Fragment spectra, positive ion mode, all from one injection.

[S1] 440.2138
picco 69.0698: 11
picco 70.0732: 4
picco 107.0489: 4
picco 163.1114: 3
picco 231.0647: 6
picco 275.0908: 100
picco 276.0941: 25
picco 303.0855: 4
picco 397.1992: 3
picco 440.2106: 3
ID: Tentative composition C26H31O6+. What was isolated is the M+1 isotope of that ion. Observed at 6.5 min.

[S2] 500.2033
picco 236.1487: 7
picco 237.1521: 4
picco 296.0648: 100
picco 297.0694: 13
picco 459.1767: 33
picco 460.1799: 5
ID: Tentative composition C28H31NNaO6+. This ion alone may not settle the call. Observed at 6.5 min.
Assigned peaks: 236.1487 C10H22NO5+ | 296.0648 C15H13NaO5+• | 459.1767 C26H28NaO6+ (C2H3N lost)

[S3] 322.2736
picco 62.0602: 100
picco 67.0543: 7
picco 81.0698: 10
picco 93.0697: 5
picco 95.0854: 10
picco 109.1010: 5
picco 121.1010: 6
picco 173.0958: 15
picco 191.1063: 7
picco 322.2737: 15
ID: Tentatively the lipid NAE 18:3 (C20H35NO2, [M+H]+). Observed at 6.7 min.
Assigned peaks: 62.0602 C2H8NO+ | 67.0543 C5H7+ | 81.0698 C6H9+ | 93.0697 C7H9+ | 95.0854 C7H11+ | 109.1010 C8H13+ | 173.0958 C12H13O+ | 322.2737 C20H36NO2+ (precursor)

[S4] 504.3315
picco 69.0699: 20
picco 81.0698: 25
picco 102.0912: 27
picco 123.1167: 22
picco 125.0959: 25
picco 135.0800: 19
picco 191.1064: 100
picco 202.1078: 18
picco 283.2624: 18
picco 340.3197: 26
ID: The ion is C29H46NO6+. A better scan would help confirm this. Observed at 6.7 min.
Assigned peaks: 69.0699 C5H9+ | 81.0698 C6H9+ | 102.0912 C5H12NO+ | 123.1167 C9H15+ | 125.0959 C8H13O+ | 135.0800 C9H11O+ | 191.1064 C12H15O2+ | 202.1078 C9H16NO4+ | 283.2624 C18H35O2+ | 340.3197 C21H42NO2+

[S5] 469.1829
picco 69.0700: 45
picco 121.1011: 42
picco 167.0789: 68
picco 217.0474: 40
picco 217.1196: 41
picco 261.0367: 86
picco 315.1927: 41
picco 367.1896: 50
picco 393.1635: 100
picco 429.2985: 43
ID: Likely formula C24H30O8 ([M+Na]+, ion C24H30NaO8+). Observed at 6.7 min.
Assigned peaks: 69.0700 C5H9+ | 217.0474 C10H10NaO4+ | 217.1196 C12H18NaO2+ | 261.0367 C11H10NaO6+ | 367.1896 C23H27O4+

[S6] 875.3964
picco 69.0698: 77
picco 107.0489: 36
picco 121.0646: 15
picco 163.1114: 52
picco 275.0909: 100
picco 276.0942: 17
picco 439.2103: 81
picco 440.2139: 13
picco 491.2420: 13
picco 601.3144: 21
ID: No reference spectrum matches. No formula scored well. Small ions: 163.1114 C11H15O+, 121.0646 C8H9O+, 107.0489 C7H7O+, 69.0698 C5H9+. Observed at 6.9 min.

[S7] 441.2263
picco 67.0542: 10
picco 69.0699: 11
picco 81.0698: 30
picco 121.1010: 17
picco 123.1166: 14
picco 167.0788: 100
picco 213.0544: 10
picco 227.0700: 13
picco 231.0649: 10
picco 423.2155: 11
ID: Tentative composition C26H33O6+. This ion alone may not settle the call. Observed at 6.9 min.
Assigned peaks: 67.0542 C5H7+ | 69.0699 C5H9+ | 81.0698 C6H9+ | 123.1166 C9H15+ | 213.0544 C13H9O3+ | 227.0700 C14H11O3+ | 231.0649 C13H11O4+ | 423.2155 C26H31O5+ (H2O lost)

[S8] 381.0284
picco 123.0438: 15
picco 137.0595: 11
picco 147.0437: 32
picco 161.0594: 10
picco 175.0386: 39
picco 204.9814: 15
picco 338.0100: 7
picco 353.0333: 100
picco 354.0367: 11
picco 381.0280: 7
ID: Tentative composition C18H15Cl2O5+. Observed at 6.9 min.
Assigned peaks: 123.0438 C7H7O2+ | 137.0595 C8H9O2+ | 147.0437 C9H7O2+ | 161.0594 C10H9O2+ | 175.0386 C10H7O3+ | 204.9814 C8H7Cl2O2+ | 353.0333 C17H15Cl2O4+ (CO lost) | 381.0280 C18H15Cl2O5+ (precursor)

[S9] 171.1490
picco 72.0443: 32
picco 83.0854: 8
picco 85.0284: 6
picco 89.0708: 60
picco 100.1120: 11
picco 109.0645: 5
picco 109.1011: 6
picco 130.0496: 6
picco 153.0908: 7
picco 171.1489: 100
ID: Likely formula C9H18N2O ([M+H]+, ion C9H19N2O+). A better scan would help confirm this. Observed at 6.6 min.
Possible structures for C9H18N2O [M+H]+ (probability): 3-Cyclohexyl-1,1-dimethylurea, CN(C)C(=O)NC1CCCCC1: 13% | none of these: 87%
Assigned peaks: 72.0443 C3H6NO+ (C6H13N lost) | 83.0854 C6H11+ (C3H8N2O lost) | 89.0708 C3H9N2O+ (C6H10 lost) | 100.1120 C6H14N+ (C3H5NO lost) | 109.1011 C8H13+ (CH6N2O lost) | 171.1489 C9H19N2O+ (precursor)

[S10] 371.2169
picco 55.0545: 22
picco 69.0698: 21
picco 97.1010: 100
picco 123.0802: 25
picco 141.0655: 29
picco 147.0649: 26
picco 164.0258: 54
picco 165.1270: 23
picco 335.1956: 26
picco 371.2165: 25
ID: Tentative composition C18H31N2O6+. This ion alone may not settle the call. Observed at 6.9 min.
Assigned peaks: 55.0545 C4H7+ | 69.0698 C5H9+ | 97.1010 C7H13+ | 123.0802 C8H11O+ | 141.0655 C6H9N2O2+ | 147.0649 C6H11O4+ | 165.1270 C11H17O+ | 335.1956 C18H27N2O4+ (2 H2O lost) | 371.2165 C18H31N2O6+ (precursor)

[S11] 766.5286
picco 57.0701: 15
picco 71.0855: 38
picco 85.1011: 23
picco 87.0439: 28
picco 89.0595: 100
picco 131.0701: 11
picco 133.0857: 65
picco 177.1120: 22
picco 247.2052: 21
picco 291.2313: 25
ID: Tentatively CCCCCCCCCc1ccc(OCCOCCOCCOCCOCCOCCOCCOCCOCCOCCOCCOCCO)cc1 or a related isomer (C39H72O13, [M+NH4]+). Class: Phenol ethers. Observed at 7.0 min.
Possible structures for C39H72O13 [M+NH4]+ (probability): CCCCCCCCCc1ccc(OCCOCCOCCOCCOCCOCCOCCOCCOCCOCCOCCOCCO)cc1: 34% | CCCCCCC(C)(C)c1ccc(OCCOCCOCCOCCOCCOCCOCCOCCOCCOCCOCCOCCO)cc1: 10% | CCC(C)CCC(CC)c1ccc(OCCOCCOCCOCCOCCOCCOCCOCCOCCOCCOCCOCCO)cc1: 6% | CCCCC(CCCC)c1ccc(OCCOCCOCCOCCOCCOCCOCCOCCOCCOCCOCCOCCO)cc1: 3% | none of these: 47%
Assigned peaks: 57.0701 C4H9+ | 71.0855 C5H11+ | 85.1011 C6H13+ | 87.0439 C4H7O2+ | 89.0595 C4H9O2+ | 131.0701 C6H11O3+ | 133.0857 C6H13O3+ | 177.1120 C8H17O4+ | 247.2052 C17H27O+ | 291.2313 C19H31O2+

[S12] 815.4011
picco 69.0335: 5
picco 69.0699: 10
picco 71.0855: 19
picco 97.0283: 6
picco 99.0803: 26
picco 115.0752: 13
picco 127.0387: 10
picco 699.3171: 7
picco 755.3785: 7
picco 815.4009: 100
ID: Likely formula C38H64O17 ([M+Na]+, ion C38H64NaO17+). This ion alone may not settle the call. Observed at 6.5 min.
Assigned peaks: 69.0335 C4H5O+ | 69.0699 C5H9+ | 71.0855 C5H11+ | 97.0283 C5H5O2+ | 99.0803 C6H11O+ | 115.0752 C6H11O2+ | 127.0387 C6H7O3+ | 699.3171 C32H52NaO15+ | 815.4009 C38H64NaO17+ (precursor)

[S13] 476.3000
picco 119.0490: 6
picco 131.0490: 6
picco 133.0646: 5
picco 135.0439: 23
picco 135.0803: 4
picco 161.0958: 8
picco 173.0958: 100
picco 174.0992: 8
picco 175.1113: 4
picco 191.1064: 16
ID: Likely formula C27H38O6 ([M+NH4]+, ion C27H42NO6+). Observed at 7.0 min.
Assigned peaks: 119.0490 C8H7O+ | 131.0490 C9H7O+ | 133.0646 C9H9O+ | 135.0439 C8H7O2+ | 135.0803 C9H11O+ | 161.0958 C11H13O+ | 173.0958 C12H13O+ | 175.1113 C12H15O+ | 191.1064 C12H15O2+

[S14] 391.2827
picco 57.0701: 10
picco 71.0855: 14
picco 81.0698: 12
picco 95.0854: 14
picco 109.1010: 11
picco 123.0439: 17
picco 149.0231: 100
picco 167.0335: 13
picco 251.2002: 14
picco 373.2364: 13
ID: Tentative composition C24H39O4+. Class: Benzene and substituted derivatives. Observed at 6.6 min.
Assigned peaks: 57.0701 C4H9+ | 71.0855 C5H11+ | 81.0698 C6H9+ | 95.0854 C7H11+ | 109.1010 C8H13+ | 123.0439 C7H7O2+ | 149.0231 C8H5O3+ | 167.0335 C8H7O4+ | 251.2002 C16H27O2+

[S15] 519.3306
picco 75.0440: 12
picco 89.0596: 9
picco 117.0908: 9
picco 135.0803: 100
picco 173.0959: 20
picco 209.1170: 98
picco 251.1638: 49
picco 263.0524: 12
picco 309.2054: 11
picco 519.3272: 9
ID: Tentative composition C30H47O7+. Observed at 6.8 min.
Assigned peaks: 75.0440 C3H7O2+ | 117.0908 C6H13O2+ | 135.0803 C9H11O+ | 173.0959 C12H13O+ | 209.1170 C12H17O3+ | 251.1638 C15H23O3+ | 309.2054 C18H29O4+ | 519.3272 C30H47O7+ (precursor)

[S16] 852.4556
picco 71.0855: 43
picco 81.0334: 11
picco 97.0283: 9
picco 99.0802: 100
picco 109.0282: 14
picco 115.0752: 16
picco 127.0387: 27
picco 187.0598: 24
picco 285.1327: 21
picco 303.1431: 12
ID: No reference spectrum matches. No formula scored well. Small ions: 127.0387 C6H7O3+, 115.0752 C6H11O2+, 109.0282 C6H5O2+, 99.0802 C6H11O+, 97.0283 C5H5O2+, 81.0334 C5H5O+, 71.0855 C5H11+. Observed at 6.9 min.

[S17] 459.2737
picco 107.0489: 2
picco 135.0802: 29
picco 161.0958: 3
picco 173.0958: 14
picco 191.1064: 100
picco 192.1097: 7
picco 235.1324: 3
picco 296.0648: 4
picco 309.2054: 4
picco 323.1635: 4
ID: [M+H]+ of C27H38O6, probably CCCCOCCOCC(O)COc1ccc(C(C)(C)c2ccc(OCC3CO3)cc2)cc1. Class: Benzene and substituted derivatives. Observed at 6.7 min.
Possible structures for C27H38O6 [M+H]+ (probability): CCCCOCCOCC(O)COc1ccc(C(C)(C)c2ccc(OCC3CO3)cc2)cc1: 71% | none of these: 29%
Assigned peaks: 135.0802 C9H11O+ | 173.0958 C12H13O+ | 191.1064 C12H15O2+ | 309.2054 C18H29O4+

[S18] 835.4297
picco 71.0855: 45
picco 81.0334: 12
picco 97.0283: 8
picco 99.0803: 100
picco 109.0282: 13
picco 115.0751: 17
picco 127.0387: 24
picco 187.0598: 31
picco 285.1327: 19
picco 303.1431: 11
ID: Tentative composition C40H67O18+. Observed at 6.9 min.
Assigned peaks: 71.0855 C5H11+ | 81.0334 C5H5O+ | 97.0283 C5H5O2+ | 99.0803 C6H11O+ | 109.0282 C6H5O2+ | 115.0751 C6H11O2+ | 127.0387 C6H7O3+ | 187.0598 C8H11O5+ | 285.1327 C14H21O6+ | 303.1431 C14H23O7+

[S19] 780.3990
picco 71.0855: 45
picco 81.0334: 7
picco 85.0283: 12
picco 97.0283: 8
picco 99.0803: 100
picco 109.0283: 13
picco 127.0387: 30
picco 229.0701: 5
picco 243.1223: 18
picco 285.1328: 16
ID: Tentative composition C36H62NO17+. Observed at 6.7 min.
Assigned peaks: 71.0855 C5H11+ | 81.0334 C5H5O+ | 85.0283 C4H5O2+ | 97.0283 C5H5O2+ | 99.0803 C6H11O+ | 109.0283 C6H5O2+ | 127.0387 C6H7O3+ | 229.0701 C10H13O6+ | 243.1223 C12H19O5+ | 285.1328 C14H21O6+

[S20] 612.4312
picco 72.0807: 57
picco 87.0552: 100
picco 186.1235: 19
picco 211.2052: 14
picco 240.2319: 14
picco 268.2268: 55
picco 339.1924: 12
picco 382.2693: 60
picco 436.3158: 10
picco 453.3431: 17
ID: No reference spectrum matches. Formula candidates: C31H58N5O7+, score 0.09. Small ions: 87.0552 C3H7N2O+, 72.0807 C4H10N+. Observed at 6.7 min.

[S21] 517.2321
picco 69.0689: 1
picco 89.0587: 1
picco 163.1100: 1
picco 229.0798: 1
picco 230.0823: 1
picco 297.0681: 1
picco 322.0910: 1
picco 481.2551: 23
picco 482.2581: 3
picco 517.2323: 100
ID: Likely formula C27H39ClO6 ([M+Na]+, ion C27H39ClNaO6+). A better scan would help confirm this. Observed at 6.6 min.
Assigned peaks: 481.2551 C27H38NaO6+ (HCl lost) | 517.2323 C27H39ClNaO6+ (precursor)

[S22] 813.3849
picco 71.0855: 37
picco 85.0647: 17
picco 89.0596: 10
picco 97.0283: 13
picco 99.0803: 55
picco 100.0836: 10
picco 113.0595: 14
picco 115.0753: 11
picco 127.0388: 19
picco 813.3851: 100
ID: Likely formula C38H62O17 ([M+Na]+, ion C38H62NaO17+). Observed at 6.8 min.
Assigned peaks: 71.0855 C5H11+ | 85.0647 C5H9O+ | 89.0596 C4H9O2+ | 97.0283 C5H5O2+ | 99.0803 C6H11O+ | 113.0595 C6H9O2+ | 115.0753 C6H11O2+ | 127.0388 C6H7O3+ | 813.3851 C38H62NaO17+ (precursor)

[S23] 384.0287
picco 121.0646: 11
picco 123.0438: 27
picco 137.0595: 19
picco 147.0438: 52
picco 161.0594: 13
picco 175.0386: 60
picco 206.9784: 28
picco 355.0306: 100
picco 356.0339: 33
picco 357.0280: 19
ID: Likely calcium adduct ion: CaC13H16N2O7S+. Observed at 6.9 min.

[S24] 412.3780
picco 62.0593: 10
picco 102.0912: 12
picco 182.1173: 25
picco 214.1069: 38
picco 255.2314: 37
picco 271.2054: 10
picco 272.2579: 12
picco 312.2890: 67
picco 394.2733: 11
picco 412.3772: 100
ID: Tentative composition C25H50NO3+. Observed at 6.7 min.
Possible structures for C25H49NO3 [M+H]+ (probability): CCCCCCCCCCCCCC(=O)OCCN1C(C)(C)CC(O)CC1(C)C (in silico): 15% | none of these: 85%
Assigned peaks: 62.0593 C2H8NO+ | 102.0912 C5H12NO+ | 182.1173 C10H16NO2+ | 255.2314 C16H31O2+ | 272.2579 C16H34NO2+ | 312.2890 C19H38NO2+ | 412.3772 C25H50NO3+ (precursor)

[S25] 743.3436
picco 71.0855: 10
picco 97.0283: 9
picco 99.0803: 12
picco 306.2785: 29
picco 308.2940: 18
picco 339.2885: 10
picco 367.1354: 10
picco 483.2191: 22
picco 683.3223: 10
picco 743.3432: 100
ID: Likely formula C34H56O16 ([M+Na]+, ion C34H56NaO16+). Observed at 7.0 min.
Assigned peaks: 71.0855 C5H11+ | 97.0283 C5H5O2+ | 99.0803 C6H11O+ | 339.2885 C21H39O3+ | 367.1354 C16H24NaO8+ | 483.2191 C22H36NaO10+ | 683.3223 C32H52NaO14+ (C2H4O2 lost) | 743.3432 C34H56NaO16+ (precursor)

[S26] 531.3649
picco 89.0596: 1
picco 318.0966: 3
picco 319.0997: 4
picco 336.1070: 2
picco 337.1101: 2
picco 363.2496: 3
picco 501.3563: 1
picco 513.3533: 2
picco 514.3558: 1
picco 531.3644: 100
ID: Likely formula C30H52O6 ([M+Na]+, ion C30H52NaO6+). Observed at 6.7 min.

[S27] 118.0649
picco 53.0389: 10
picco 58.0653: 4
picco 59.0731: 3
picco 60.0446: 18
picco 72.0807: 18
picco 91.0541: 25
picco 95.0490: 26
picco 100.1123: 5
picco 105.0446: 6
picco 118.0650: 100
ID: Tentative composition C8H8N+. Observed at 6.6 min.

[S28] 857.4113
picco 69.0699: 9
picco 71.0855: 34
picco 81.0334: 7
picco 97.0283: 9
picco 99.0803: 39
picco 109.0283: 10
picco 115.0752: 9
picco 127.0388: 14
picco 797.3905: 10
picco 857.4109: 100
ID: Tentative composition C40H66NaO18+. This ion alone may not settle the call. Observed at 6.9 min.
Assigned peaks: 69.0699 C5H9+ | 71.0855 C5H11+ | 81.0334 C5H5O+ | 97.0283 C5H5O2+ | 99.0803 C6H11O+ | 109.0283 C6H5O2+ | 115.0752 C6H11O2+ | 127.0388 C6H7O3+ | 797.3905 C38H62NaO16+ (C2H4O2 lost) | 857.4109 C40H66NaO18+ (precursor)

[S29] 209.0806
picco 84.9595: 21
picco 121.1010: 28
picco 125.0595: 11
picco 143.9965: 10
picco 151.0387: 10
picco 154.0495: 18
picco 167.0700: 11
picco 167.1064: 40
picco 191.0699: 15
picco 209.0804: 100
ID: Likely formula C11H12O4 ([M+H]+, ion C11H13O4+). Observed at 6.6 min.
Assigned peaks: 125.0595 C7H9O2+ (C4H4O2 lost) | 151.0387 C8H7O3+ (C3H6O lost) | 167.0700 C9H11O3+ (C2H2O lost) | 191.0699 C11H11O3+ (H2O lost) | 209.0804 C11H13O4+ (precursor)

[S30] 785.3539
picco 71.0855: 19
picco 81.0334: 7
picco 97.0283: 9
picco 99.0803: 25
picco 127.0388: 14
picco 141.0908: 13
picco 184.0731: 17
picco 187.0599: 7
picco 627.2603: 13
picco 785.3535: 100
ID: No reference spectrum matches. No formula scored well. Small ions: 141.0908 C8H13O2+, 127.0388 C6H7O3+, 99.0803 C6H11O+, 97.0283 C5H5O2+, 81.0334 C5H5O+, 71.0855 C5H11+. Observed at 6.8 min.

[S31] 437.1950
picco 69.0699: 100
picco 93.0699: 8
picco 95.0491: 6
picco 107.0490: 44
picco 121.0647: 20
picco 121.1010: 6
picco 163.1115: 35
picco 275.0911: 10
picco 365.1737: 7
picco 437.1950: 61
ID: Tentative composition C26H29O6+. Observed at 6.6 min.
Assigned peaks: 69.0699 C5H9+ | 93.0699 C7H9+ | 95.0491 C6H7O+ | 107.0490 C7H7O+ | 121.0647 C8H9O+ | 163.1115 C11H15O+ | 275.0911 C15H15O5+ | 365.1737 C23H25O4+ (C3H4O2 lost) | 437.1950 C26H29O6+ (precursor)

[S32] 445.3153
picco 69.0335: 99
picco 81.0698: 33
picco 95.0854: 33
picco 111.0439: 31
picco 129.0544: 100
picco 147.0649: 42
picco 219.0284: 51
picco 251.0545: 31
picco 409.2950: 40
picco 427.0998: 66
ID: Tentatively the lipid FA 18:2 ester of mannitol (C24H44O7, [M+H]+). Observed at 6.8 min.
Assigned peaks: 69.0335 C4H5O+ | 81.0698 C6H9+ | 95.0854 C7H11+ | 111.0439 C6H7O2+ | 129.0544 C6H9O3+ | 147.0649 C6H11O4+ | 409.2950 C24H41O5+ (2 H2O lost)

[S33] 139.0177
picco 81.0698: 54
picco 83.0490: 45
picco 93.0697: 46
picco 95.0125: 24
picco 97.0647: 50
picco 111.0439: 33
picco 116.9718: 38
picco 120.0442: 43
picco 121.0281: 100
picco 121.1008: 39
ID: Likely calcium adduct ion: CaC4H7N2O+. A better scan would help confirm this. Observed at 6.9 min.

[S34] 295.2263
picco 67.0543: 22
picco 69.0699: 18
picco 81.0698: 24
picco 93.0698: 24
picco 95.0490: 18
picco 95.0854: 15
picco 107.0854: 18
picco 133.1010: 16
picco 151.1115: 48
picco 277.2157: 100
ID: Tentatively the lipid FA 18:3;O (C18H30O3, [M+H]+). Observed at 6.8 min.
Assigned peaks: 67.0543 C5H7+ | 69.0699 C5H9+ | 81.0698 C6H9+ | 93.0698 C7H9+ | 95.0490 C6H7O+ | 95.0854 C7H11+ | 107.0854 C8H11+ | 133.1010 C10H13+ | 151.1115 C10H15O+ | 277.2157 C18H29O2+ (H2O lost)

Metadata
Species: Alternaria
Acquired on: Q Exactive
Material: fungal culture extract
Time: 3 weeks
Method: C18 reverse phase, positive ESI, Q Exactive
Extract: ethyl acetate
Dataset: Chemical and Genetic Fungal Diversity
